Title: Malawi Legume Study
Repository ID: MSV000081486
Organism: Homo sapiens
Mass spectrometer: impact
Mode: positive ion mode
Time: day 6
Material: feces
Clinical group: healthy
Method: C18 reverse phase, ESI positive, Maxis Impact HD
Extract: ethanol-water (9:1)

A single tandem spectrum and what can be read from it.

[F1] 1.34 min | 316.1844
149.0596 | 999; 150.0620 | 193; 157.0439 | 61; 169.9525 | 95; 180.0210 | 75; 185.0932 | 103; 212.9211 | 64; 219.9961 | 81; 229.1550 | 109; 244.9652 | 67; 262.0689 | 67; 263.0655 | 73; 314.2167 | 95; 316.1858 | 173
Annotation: Best ion formula, uncertain: C14H26N3O5+. This spectrum alone may not be enough to confirm it. Estimated probability 0.64.
Ranked candidates for C14H25N3O5 [M+H]+: Ile-Pro-Ser, CCC(C)C(N)C(=O)N1CCCC1C(=O)NC(CO)C(=O)O, p=7%; Leu-Pro-Ser, CC(C)CC(N)C(=O)N1CCCC1C(=O)NC(CO)C(=O)O, p=3%; something else, p=90%
